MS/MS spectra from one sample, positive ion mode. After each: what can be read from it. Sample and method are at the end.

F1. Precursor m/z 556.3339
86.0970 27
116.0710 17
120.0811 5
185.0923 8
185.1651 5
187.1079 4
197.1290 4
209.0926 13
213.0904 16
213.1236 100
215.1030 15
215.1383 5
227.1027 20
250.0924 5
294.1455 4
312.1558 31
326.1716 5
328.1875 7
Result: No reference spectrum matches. Formula: undetermined. Fragments with one fitting formula: 116.0710 C5H10NO2+, 86.0970 C5H12N+. Commonly read as 86.0970 (leucine or isoleucine immonium), though other structures fit. Retention time: 9.8 min.

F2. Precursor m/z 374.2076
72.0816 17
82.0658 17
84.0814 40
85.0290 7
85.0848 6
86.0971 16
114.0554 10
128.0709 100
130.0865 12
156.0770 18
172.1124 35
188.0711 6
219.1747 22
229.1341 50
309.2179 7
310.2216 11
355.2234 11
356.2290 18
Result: Ion formula probably C20H28N3O4+. Another ion of the same compound would help confirm this. Retention time: 9.8 min.
Peak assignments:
229.1341 C14H17N2O+ (loss of C6H11NO3)
219.1747 C15H23O+ (loss of C5H5N3O3)
188.0711 C11H10NO2+ (loss of C9H18N2O2)
172.1124 C12H14N+
156.0770 C6H10N3O2+
130.0865 C6H12NO2+
128.0709 C6H10NO2+
114.0554 C5H8NO2+
86.0971 C5H12N+
85.0290 C4H5O2+
84.0814 C5H10N+
82.0658 C5H8N+
72.0816 C4H10N+

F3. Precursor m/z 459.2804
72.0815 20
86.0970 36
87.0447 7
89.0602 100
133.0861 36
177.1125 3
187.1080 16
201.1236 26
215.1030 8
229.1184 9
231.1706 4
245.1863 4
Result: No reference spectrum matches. Formula: undetermined. Fragments with one fitting formula: 89.0602 C4H9O2+, 87.0447 C4H7O2+, 86.0970 C5H12N+, 72.0815 C4H10N+. Commonly read as 89.0602 (polyethylene glycol unit), 86.0970 (leucine or isoleucine immonium), though other structures fit. Retention time: 9.8 min.

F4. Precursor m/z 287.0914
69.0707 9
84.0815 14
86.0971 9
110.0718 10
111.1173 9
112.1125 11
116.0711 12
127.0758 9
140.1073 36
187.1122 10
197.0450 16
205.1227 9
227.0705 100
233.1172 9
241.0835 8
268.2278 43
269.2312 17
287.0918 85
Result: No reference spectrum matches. Formula: undetermined. Neutral losses: C2H4O2 to 227.0705. Fragments with one fitting formula: 116.0711 C5H10NO2+, 112.1125 C7H14N+, 86.0971 C5H12N+, 84.0815 C5H10N+, 69.0707 C5H9+. Retention time: 9.8 min.

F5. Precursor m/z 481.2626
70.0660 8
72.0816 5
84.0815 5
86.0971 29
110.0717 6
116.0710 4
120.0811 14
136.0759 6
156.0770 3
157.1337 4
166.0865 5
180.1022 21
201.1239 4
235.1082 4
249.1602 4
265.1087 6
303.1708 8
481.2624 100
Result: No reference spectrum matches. Formula: undetermined. Fragments with one fitting formula: 156.0770 C6H10N3O2+, 120.0811 C8H10N+, 116.0710 C5H10NO2+, 110.0717 C5H8N3+, 86.0971 C5H12N+, 84.0815 C5H10N+, 72.0816 C4H10N+, 70.0660 C4H8N+. Commonly read as 120.0811 (phenylalanine immonium), 110.0717 (histidine immonium), 86.0971 (leucine or isoleucine immonium), though other structures fit. Retention time: 9.8 min.

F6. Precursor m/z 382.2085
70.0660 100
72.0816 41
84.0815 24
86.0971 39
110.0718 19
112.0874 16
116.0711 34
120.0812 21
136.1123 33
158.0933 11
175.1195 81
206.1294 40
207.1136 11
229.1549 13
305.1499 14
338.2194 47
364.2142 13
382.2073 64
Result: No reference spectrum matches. Formula candidates: C17H28N5O5+, score 0.16. Neutral losses: CO2 to 338.2194. Fragments with one fitting formula: 136.1123 C9H14N+, 120.0812 C8H10N+, 116.0711 C5H10NO2+, 112.0874 C5H10N3+, 86.0971 C5H12N+, 84.0815 C5H10N+, 72.0816 C4H10N+, 70.0660 C4H8N+. Commonly read as 120.0812 (phenylalanine immonium), 86.0971 (leucine or isoleucine immonium), 84.0815 (lysine or pipecolate immonium), though other structures fit. Retention time: 9.8 min.

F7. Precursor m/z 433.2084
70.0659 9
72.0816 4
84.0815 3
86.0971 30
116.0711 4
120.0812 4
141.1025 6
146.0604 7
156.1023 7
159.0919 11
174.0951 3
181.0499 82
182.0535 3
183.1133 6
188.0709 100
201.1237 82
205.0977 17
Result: Ion C21H29N4O6+, likely [M+H]+ of C21H28N4O6; structure open. Retention time: 9.8 min.
Possible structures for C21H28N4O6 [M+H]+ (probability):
19% CCC(C)C(NC(=O)C(N)CC(=O)O)C(=O)NC(Cc1c[nH]c2ccccc12)C(=O)O
5% CC(C)CC(NC(=O)C(N)CC(=O)O)C(=O)NC(Cc1c[nH]c2ccccc12)C(=O)O
76% other
Peak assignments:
205.0977 C11H13N2O2+
201.1237 C9H17N2O3+
188.0709 C11H10NO2+
183.1133 C9H15N2O2+
181.0499 C9H9O4+
159.0919 C10H11N2+
156.1023 C8H14NO2+
146.0604 C9H8NO+
141.1025 C7H13N2O+
86.0971 C5H12N+
70.0659 C4H8N+

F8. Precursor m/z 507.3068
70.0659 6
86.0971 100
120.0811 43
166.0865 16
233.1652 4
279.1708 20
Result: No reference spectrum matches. Formula candidates: C27H43N2O7+, score 0.48. Fragments with one fitting formula: 120.0811 C8H10N+, 86.0971 C5H12N+, 70.0659 C4H8N+. Commonly read as 120.0811 (phenylalanine immonium), 86.0971 (leucine or isoleucine immonium), though other structures fit. Retention time: 9.9 min.

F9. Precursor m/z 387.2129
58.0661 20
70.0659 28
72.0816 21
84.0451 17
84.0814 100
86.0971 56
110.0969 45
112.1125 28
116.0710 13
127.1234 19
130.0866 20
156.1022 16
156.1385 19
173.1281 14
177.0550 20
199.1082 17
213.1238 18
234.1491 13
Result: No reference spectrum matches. Formula candidates: C18H31N2O7+, score 0.53. If right, neutral C18H30N2O7, [M+H]+. Assuming C18H31N2O7+: peaks explained: 234.1491 C14H20NO2+, 213.1238 C10H17N2O3+, 199.1082 C9H15N2O3+, 177.0550 C10H9O3+, 156.1385 C9H18NO+, 156.1022 C8H14NO2+, 130.0866 C6H12NO2+, 127.1234 C7H15N2+, 116.0710 C5H10NO2+, 112.1125 C7H14N+, 110.0969 C7H12N+, 86.0971 C5H12N+, 84.0814 C5H10N+, 84.0451 C4H6NO+, 72.0816 C4H10N+, 70.0659 C4H8N+, 58.0661 C3H8N+. Retention time: 9.9 min.

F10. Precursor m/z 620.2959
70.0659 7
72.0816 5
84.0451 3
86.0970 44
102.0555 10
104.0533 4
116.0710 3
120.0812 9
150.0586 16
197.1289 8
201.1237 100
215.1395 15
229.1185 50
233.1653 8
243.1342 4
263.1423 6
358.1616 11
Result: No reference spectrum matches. Formula: undetermined. Fragments with one fitting formula: 120.0812 C8H10N+, 102.0555 C4H8NO2+, 86.0970 C5H12N+, 70.0659 C4H8N+. Commonly read as 86.0970 (leucine or isoleucine immonium), though other structures fit. Retention time: 9.9 min.

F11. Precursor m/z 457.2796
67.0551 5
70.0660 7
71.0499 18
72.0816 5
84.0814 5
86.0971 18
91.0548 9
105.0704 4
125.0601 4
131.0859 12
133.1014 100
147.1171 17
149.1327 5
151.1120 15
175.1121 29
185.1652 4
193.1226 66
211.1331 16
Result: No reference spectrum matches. Formula: undetermined. Fragments with one fitting formula: 147.1171 C11H15+, 133.1014 C10H13+, 131.0859 C10H11+, 91.0548 C7H7+, 86.0971 C5H12N+, 72.0816 C4H10N+, 71.0499 C4H7O+, 70.0660 C4H8N+, 67.0551 C5H7+. Commonly read as 86.0971 (leucine or isoleucine immonium), though other structures fit. Retention time: 9.9 min.

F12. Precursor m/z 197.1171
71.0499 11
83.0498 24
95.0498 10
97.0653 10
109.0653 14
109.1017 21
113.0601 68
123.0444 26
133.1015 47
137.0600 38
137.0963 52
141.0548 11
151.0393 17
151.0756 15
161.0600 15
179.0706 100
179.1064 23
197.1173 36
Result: Ion formula C11H17O3+; adduct and structure open. Retention time: 9.9 min.
Peak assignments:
197.1173 C11H17O3+ precursor
179.1064 C11H15O2+ (loss of H2O)
151.0756 C9H11O2+ (loss of C2H6O)
141.0548 C7H9O3+ (loss of C4H8)
137.0963 C9H13O+ (loss of C2H4O2)
137.0600 C8H9O2+ (loss of C3H8O)
133.1015 C10H13+ (loss of CH2O2 + H2O)
123.0444 C7H7O2+ (loss of C4H10O)
113.0601 C6H9O2+ (loss of C5H8O)
109.1017 C8H13+ (loss of C3H4O3)
109.0653 C7H9O+ (loss of C4H8O2)
97.0653 C6H9O+ (loss of C5H8O2)
95.0498 C6H7O+ (loss of C5H10O2)
83.0498 C5H7O+ (loss of C6H10O2)
71.0499 C4H7O+ (loss of C7H10O2)

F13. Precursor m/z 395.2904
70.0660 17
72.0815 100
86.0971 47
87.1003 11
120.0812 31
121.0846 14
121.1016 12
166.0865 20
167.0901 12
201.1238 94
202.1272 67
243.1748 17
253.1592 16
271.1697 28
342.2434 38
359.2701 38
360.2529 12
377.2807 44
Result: Ion C22H39N2O4+, likely [M+H]+ of C22H38N2O4; structure open. Retention time: 9.9 min.
Peak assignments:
377.2807 C22H37N2O3+ (loss of H2O)
360.2529 C22H34NO3+ (loss of H2O + NH3)
359.2701 C22H35N2O2+ (loss of 2 H2O)
342.2434 C22H32NO2+ (loss of 2 H2O + NH3)
201.1238 C9H17N2O3+ (loss of C13H22O)
166.0865 C9H12NO2+
121.1016 C9H13+
120.0812 C8H10N+
86.0971 C5H12N+
72.0815 C4H10N+
70.0660 C4H8N+

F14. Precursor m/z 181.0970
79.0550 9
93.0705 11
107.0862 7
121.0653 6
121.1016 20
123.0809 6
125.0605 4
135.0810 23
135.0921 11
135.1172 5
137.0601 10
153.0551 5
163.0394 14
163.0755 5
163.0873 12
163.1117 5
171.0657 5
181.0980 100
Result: Ion formula C9H13N2O2+; adduct and structure open. Retention time: 9.9 min.
Peak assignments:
181.0980 C9H13N2O2+ precursor
163.0873 C9H11N2O+ (loss of H2O)
137.0601 C8H9O2+ (loss of CH4N2)
135.0921 C8H11N2+ (loss of CH2O2)
125.0605 C7H9O2+ (loss of C2H4N2)
123.0809 C8H11O+ (loss of CH2N2O)
121.0653 C8H9O+ (loss of CH4N2O)
107.0862 C8H11+ (loss of CH2N2O2)
93.0705 C7H9+ (loss of C2H4N2O2)
79.0550 C6H7+ (loss of C3H6N2O2)

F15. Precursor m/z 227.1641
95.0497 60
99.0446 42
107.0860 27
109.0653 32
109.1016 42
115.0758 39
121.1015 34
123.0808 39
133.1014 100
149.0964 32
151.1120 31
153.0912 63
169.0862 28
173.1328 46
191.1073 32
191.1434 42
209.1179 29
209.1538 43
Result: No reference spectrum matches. Formula: undetermined. Neutral losses: H2O to 209.1538, 2 H2O to 191.1434, 3 H2O to 173.1328. Fragments with one fitting formula: 121.1015 C9H13+, 109.1016 C8H13+, 109.0653 C7H9O+, 107.0860 C8H11+, 99.0446 C5H7O2+, 95.0497 C6H7O+. Retention time: 9.9 min.

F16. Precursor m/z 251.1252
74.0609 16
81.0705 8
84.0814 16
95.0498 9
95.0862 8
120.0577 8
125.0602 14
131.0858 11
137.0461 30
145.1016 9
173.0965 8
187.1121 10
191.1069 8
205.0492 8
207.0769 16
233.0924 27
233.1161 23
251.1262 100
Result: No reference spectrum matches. Formula: undetermined. Neutral losses: H2O to 233.1161. Fragments with one fitting formula: 125.0602 C7H9O2+, 95.0862 C7H11+, 95.0498 C6H7O+, 84.0814 C5H10N+, 81.0705 C6H9+, 74.0609 C3H8NO+. Commonly read as 84.0814 (lysine or pipecolate immonium), though other structures fit. Retention time: 9.9 min.

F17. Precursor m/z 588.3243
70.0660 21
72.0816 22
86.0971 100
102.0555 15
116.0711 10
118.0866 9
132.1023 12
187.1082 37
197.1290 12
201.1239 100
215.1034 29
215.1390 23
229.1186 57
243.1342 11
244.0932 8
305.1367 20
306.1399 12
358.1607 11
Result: Tentatively CCC(C)C(NC(=O)C(N)CCC(=O)O)C(=O)NC(CC(C)C)C(=O)NC(CC(=O)O)C(=O)NC(C(=O)O)C(C)C or a related isomer (C26H45N5O10, [M+H]+). Retention time: 9.9 min.
Peak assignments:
358.1607 C15H24N3O7+
305.1367 C12H21N2O7+
244.0932 C9H14N3O5+
243.1342 C11H19N2O4+
229.1186 C10H17N2O4+
215.1390 C10H19N2O3+
215.1034 C9H15N2O4+
201.1239 C9H17N2O3+
197.1290 C10H17N2O2+
187.1082 C8H15N2O3+
132.1023 C6H14NO2+
118.0866 C5H12NO2+
116.0711 C5H10NO2+
102.0555 C4H8NO2+
86.0971 C5H12N+
72.0816 C4H10N+
70.0660 C4H8N+

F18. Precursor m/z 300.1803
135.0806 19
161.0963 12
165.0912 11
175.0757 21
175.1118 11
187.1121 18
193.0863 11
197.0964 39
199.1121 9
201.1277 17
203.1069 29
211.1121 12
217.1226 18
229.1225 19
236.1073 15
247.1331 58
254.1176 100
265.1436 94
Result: Ion C15H26NO5+, likely [M+NH4]+ of C15H22O5; structure open. Retention time: 9.9 min.
Peak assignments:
265.1436 C15H21O4+ (loss of H2O + NH3)
247.1331 C15H19O3+ (loss of 2 H2O + NH3)
229.1225 C15H17O2+ (loss of H9NO3)
217.1226 C14H17O2+ (loss of CH9NO3)
211.1121 C15H15O+ (loss of H11NO4)
203.1069 C13H15O2+ (loss of C2H11NO3)
201.1277 C14H17O+ (loss of CH9NO4)
199.1121 C14H15O+ (loss of CH11NO4)
197.0964 C14H13O+ (loss of CH13NO4)
187.1121 C13H15O+ (loss of C2H11NO4)
175.1118 C12H15O+ (loss of C3H11NO4)
165.0912 C10H13O2+ (loss of C5H13NO3)
161.0963 C11H13O+ (loss of C4H13NO4)
135.0806 C9H11O+ (loss of C6H15NO4)

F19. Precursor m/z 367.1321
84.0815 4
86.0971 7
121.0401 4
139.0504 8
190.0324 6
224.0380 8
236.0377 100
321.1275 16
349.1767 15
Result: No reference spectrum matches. Formula candidates: C17H23N2O5S+, score 0.73. If right, neutral C17H22N2O5S, [M+H]+. Assuming C17H23N2O5S+: fragment formulas: 321.1275 C16H21N2O3S+, 236.0377 C11H10NO3S+, 224.0380 C10H10NO3S+, 190.0324 C10H8NOS+, 139.0504 C6H7N2O2+, 86.0971 C5H12N+, 84.0815 C5H10N+. Neutral losses: CH2O2 to 321.1275. Retention time: 9.9 min.

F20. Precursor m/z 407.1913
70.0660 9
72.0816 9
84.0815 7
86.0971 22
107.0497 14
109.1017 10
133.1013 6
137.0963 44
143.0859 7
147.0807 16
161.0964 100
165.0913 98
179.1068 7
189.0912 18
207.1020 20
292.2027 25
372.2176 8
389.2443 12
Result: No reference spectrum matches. Formula: undetermined. Fragments with one fitting formula: 143.0859 C11H11+, 133.1013 C10H13+, 109.1017 C8H13+, 107.0497 C7H7O+, 86.0971 C5H12N+, 84.0815 C5H10N+, 72.0816 C4H10N+, 70.0660 C4H8N+. Commonly read as 86.0971 (leucine or isoleucine immonium), though other structures fit. Retention time: 9.9 min.

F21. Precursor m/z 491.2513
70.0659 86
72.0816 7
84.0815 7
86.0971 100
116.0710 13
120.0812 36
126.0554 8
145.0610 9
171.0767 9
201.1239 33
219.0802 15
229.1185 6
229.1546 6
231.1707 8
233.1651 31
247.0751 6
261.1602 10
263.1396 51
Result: Ion formula probably C24H35N4O7+. Retention time: 9.9 min.
Peak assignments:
263.1396 C14H19N2O3+
261.1602 C15H21N2O2+
233.1651 C14H21N2O+
231.1707 C11H23N2O3+
229.1546 C11H21N2O3+
229.1185 C10H17N2O4+
219.0802 C14H9N3+•
201.1239 C9H17N2O3+
171.0767 C7H11N2O3+
145.0610 C5H9N2O3+
126.0554 C6H8NO2+
120.0812 C8H10N+
116.0710 C5H10NO2+
86.0971 C5H12N+
84.0815 C5H10N+
72.0816 C4H10N+
70.0659 C4H8N+

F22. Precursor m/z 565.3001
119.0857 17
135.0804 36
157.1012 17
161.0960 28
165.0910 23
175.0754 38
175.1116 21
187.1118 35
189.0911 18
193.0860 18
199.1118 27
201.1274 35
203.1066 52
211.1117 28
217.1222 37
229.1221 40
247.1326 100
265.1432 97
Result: Ion formula probably C30H45O10+. Retention time: 9.9 min.
Peak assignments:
265.1432 C15H21O4+
229.1221 C15H17O2+
217.1222 C14H17O2+
211.1117 C15H15O+
203.1066 C13H15O2+
201.1274 C14H17O+
199.1118 C14H15O+
193.0860 C11H13O3+
189.0911 C12H13O2+
187.1118 C13H15O+
175.1116 C12H15O+
175.0754 C11H11O2+
165.0910 C10H13O2+
161.0960 C11H13O+
157.1012 C12H13+
135.0804 C9H11O+
119.0857 C9H11+

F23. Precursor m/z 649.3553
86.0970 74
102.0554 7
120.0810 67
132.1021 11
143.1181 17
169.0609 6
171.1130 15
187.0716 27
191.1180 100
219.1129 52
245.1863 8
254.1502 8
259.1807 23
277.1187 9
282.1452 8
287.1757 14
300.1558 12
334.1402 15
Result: Tentatively CC(C)CC(NC(=O)C(Cc1ccccc1)NC(=O)C(C)NC(=O)C(C)NC(=O)C(CC(C)C)NC(=O)C(N)CC(=O)O)C(=O)O or a related isomer (C31H48N6O9, [M+H]+). Likely class: Polypeptides. Retention time: 9.9 min.
Peak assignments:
334.1402 C16H20N3O5+
300.1558 C13H22N3O5+
287.1757 C17H23N2O2+
282.1452 C13H20N3O4+
277.1187 C14H17N2O4+
259.1807 C16H23N2O+
254.1502 C12H20N3O3+
245.1863 C12H25N2O3+
219.1129 C12H15N2O2+
191.1180 C11H15N2O+
187.0716 C7H11N2O4+
171.1130 C8H15N2O2+
169.0609 C7H9N2O3+
143.1181 C7H15N2O+
132.1021 C6H14NO2+
120.0810 C8H10N+
102.0554 C4H8NO2+
86.0970 C5H12N+

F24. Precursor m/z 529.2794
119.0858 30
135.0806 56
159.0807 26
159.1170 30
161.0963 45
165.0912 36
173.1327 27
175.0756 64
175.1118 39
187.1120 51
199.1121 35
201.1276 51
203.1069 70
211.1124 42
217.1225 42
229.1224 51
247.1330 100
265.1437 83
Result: The ion at 265.1437 would be the monomer if this is a proton-bound dimer. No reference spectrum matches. Formula: undetermined. Fragments with one fitting formula: 173.1327 C13H17+, 159.1170 C12H15+, 119.0858 C9H11+. Retention time: 9.9 min.

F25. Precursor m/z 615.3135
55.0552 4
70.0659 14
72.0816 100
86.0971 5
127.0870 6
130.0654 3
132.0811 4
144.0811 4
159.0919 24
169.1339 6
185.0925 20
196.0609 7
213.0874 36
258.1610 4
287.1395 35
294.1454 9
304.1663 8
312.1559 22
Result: Ion formula probably C25H43N8O10+. Another ion of the same compound would help confirm this. Retention time: 9.9 min.
Peak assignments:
312.1559 C14H22N3O5+
304.1663 C16H22N3O3+
294.1454 C14H20N3O4+
287.1395 C16H19N2O3+
258.1610 C15H20N3O+
213.0874 C9H13N2O4+
196.0609 C9H10NO4+
185.0925 C8H13N2O3+
169.1339 C9H17N2O+
159.0919 C10H11N2+
144.0811 C10H10N+
132.0811 C9H10N+
127.0870 C6H11N2O+
86.0971 C5H12N+
72.0816 C4H10N+
70.0659 C4H8N+
55.0552 C4H7+

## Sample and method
Source: Mus musculus
Mass spectrometer: Q-Exactive
Preparation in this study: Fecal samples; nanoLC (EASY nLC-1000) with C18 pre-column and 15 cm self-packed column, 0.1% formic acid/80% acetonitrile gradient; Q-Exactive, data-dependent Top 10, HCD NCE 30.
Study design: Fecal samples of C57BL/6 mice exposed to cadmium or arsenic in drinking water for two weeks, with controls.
Run details: strain: C57BL/6; method: nanoLC Q-Exactive positive DDA; medium: drinking water; time: 2 weeks exposure; material: feces
Title: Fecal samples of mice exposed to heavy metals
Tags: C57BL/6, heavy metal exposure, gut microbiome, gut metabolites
